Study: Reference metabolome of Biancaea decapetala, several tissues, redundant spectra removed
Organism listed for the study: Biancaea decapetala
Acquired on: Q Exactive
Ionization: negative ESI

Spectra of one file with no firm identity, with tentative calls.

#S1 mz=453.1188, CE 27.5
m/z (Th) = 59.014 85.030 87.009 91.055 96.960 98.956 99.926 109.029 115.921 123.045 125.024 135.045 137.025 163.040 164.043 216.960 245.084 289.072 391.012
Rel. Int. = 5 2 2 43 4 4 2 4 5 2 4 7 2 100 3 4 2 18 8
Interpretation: Best ion formula, uncertain: C24H21O9-.
Peak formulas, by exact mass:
  59.014 C2H3O2-
  91.055 C7H7-
  135.045 C8H7O2-
  163.040 C9H7O3-
  289.072 C15H13O6- loss of C9H8O3

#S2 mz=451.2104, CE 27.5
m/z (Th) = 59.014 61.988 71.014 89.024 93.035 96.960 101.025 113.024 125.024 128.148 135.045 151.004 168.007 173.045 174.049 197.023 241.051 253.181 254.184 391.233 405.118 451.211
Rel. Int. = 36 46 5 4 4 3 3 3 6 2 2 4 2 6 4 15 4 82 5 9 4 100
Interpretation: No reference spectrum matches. No formula scored well. Low-mass fragments fit 125.024 C6H5O3-, 93.035 C6H5O-, 71.014 C3H3O2-, 59.014 C2H3O2-.

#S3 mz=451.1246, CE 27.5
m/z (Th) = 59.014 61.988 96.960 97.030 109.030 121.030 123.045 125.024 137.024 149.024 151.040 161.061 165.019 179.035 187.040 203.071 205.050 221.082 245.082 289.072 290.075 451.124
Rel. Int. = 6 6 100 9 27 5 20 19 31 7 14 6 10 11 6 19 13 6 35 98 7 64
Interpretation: The ion is C21H23O11-. Class: Flavonoids.
Peak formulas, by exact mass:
  59.014 C2H3O2-
  97.030 C5H5O2-
  109.030 C6H5O2-
  121.030 C7H5O2-
  123.045 C7H7O2-
  125.024 C6H5O3-
  137.024 C7H5O3-
  149.024 C8H5O3-
  151.040 C8H7O3-
  161.061 C10H9O2-
  165.019 C8H5O4-
  179.035 C9H7O4-
  187.040 C11H7O3-
  203.071 C12H11O3-
  205.050 C11H9O4-
  221.082 C12H13O4-
  245.082 C14H13O4-
  289.072 C15H13O6- loss of C6H10O5
  451.124 precursor

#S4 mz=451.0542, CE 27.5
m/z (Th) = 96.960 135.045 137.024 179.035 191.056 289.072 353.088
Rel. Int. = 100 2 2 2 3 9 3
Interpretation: Best ion formula, uncertain: C16H19O13S-.
Possible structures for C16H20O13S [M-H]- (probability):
  11% O=C(CC(OS(=O)(=O)O)c1ccc(O)c(O)c1)OC1CC(O)(C(=O)O)CC(O)C1O (in silico)
  89% none of these
Peak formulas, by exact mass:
  96.960 HO4S-
  289.072 C15H13O6- loss of CH6O7S

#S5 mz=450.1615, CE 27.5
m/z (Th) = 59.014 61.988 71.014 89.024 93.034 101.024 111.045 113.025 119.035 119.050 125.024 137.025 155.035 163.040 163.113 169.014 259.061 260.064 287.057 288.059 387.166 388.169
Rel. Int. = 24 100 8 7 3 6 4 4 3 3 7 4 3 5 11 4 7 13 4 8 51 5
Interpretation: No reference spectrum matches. No formula scored well. Low-mass fragments fit 163.113 C11H15O-, 125.024 C6H5O3-, 101.024 C4H5O3-, 89.024 C3H5O3-, 71.014 C3H3O2-, 59.014 C2H3O2-.

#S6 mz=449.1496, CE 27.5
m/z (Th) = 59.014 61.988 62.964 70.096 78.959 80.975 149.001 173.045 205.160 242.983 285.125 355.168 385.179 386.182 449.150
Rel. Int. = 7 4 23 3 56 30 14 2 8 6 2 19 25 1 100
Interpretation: Likely formula C19H32O8P2 ([M-H]-, ion C19H31O8P2-).
Peak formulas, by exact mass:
  59.014 C2H3O2-
  78.959 O3P-
  80.975 H2O3P-
  149.001 C4H6O4P-
  173.045 C7H9O5-
  205.160 C14H21O-
  242.983 C5H9O7P2-
  355.168 C18H28O5P- loss of CH3O3P
  449.150 precursor

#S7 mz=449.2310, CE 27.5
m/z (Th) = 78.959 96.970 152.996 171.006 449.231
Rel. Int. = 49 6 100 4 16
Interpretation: A weak lead: LPA 18:2;O, C21H39O8P, [M-H]-.
Peak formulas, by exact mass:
  78.959 O3P-
  96.970 H2O4P-
  152.996 C3H6O5P-
  449.231 precursor

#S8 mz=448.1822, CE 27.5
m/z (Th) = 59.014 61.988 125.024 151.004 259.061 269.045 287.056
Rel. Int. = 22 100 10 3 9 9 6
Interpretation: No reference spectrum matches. No formula scored well. Low-mass fragments fit 125.024 C6H5O3-, 59.014 C2H3O2-.

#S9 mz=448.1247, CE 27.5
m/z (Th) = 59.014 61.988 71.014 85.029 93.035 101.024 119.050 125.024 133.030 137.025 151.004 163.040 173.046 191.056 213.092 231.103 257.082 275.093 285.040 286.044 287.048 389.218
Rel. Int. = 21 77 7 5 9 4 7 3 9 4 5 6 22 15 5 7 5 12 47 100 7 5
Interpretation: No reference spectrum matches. No formula scored well. Low-mass fragments fit 93.035 C6H5O-, 71.014 C3H3O2-, 59.014 C2H3O2-.

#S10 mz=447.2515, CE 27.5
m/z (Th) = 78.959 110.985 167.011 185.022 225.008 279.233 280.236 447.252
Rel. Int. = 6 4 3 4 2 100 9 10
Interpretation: Tentatively CCCCCC=CCC=CCCCCCCCC(=O)OCC(O)COP(=O)(O)OC or a related isomer (C22H41O7P, [M-H]-).
Possible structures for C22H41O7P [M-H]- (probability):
  55% CCCCCC=CCC=CCCCCCCCC(=O)OCC(O)COP(=O)(O)OC
  6% CCCCCC=CCC=CCCCCCCCC(=O)OC(CO)COP(=O)(O)OC (in silico)
  39% none of these
Peak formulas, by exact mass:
  78.959 O3P-
  185.022 C4H10O6P-
  279.233 C18H31O2- loss of C4H9O5P
  447.252 precursor

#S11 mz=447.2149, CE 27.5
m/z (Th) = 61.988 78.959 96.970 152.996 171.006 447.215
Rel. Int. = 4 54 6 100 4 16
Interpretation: Likely the lipid LPA 18:3;O (C21H37O8P, [M-H]-).
Peak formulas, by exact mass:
  78.959 O3P-
  96.970 H2O4P-
  152.996 C3H6O5P-
  171.006 C3H8O6P-
  447.215 precursor

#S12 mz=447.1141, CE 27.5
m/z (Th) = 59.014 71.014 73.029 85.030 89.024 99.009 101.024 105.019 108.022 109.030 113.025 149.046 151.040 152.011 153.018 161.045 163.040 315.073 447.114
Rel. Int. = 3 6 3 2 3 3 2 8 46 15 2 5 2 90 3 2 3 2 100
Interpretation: Tentatively O=C(O)c1cc(OC2OC(CO)C(O)C(O)C2OC2OCC(O)(CO)C2O)ccc1O or a related isomer (C18H24O13, [M-H]-). Class: Organooxygen compounds.
Possible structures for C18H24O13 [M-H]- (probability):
  64% O=C(O)c1cc(OC2OC(CO)C(O)C(O)C2OC2OCC(O)(CO)C2O)ccc1O
  36% none of these
Peak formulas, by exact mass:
  71.014 C3H3O2-
  105.019 C3H5O4-
  108.022 C6H4O2-•
  109.030 C6H5O2-
  149.046 C5H9O5-
  152.011 C7H4O4-•
  447.114 precursor

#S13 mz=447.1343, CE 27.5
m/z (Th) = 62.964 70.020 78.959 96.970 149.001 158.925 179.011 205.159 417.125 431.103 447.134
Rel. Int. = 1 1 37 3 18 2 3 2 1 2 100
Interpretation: Best ion formula, uncertain: C19H29O8P2-.
Possible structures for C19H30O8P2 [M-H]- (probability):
  47% CC(C)(C)c1ccc(OP2(=O)OCC3(COP(=O)(O)OC3)CO2)c(C(C)(C)C)c1
  53% none of these
Peak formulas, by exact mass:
  78.959 O3P-
  96.970 H2O4P-
  149.001 C4H6O4P-
  179.011 C5H8O5P-
  205.159 C14H21O-
  431.103 C18H25O8P2- loss of CH4
  447.134 precursor

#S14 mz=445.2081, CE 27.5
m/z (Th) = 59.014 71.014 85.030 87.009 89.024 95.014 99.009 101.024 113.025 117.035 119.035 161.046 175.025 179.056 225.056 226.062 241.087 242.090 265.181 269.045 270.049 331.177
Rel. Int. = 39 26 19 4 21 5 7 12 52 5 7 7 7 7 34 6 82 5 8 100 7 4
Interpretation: Likely formula C21H34O10 ([M-H]-, ion C21H33O10-).
Peak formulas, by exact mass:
  59.014 C2H3O2-
  71.014 C3H3O2-
  85.030 C4H5O2-
  87.009 C3H3O3-
  89.024 C3H5O3-
  95.014 C5H3O2-
  99.009 C4H3O3-
  101.024 C4H5O3-
  113.025 C5H5O3-
  117.035 C8H5O-
  119.035 C4H7O4-
  161.046 C6H9O5-
  175.025 C6H7O6-
  179.056 C6H11O6-
  225.056 C14H9O3-
  241.087 C15H13O3-
  265.181 C16H25O3- loss of C5H8O7
  331.177 C16H27O7- loss of C5H6O3

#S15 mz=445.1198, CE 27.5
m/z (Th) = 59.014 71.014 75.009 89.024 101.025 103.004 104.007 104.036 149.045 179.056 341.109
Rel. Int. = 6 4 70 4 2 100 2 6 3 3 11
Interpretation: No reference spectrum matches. Ranked ion formulas (unconfirmed): C28H17N2O4- (score 0.73, explains 82%). If right, neutral C28H18N2O4, [M-H]-. Under C28H17N2O4-: fragments: 341.109 C25H13N2-, 103.004 C3H3O4-, 75.009 C2H3O3-, 59.014 C2H3O2-.
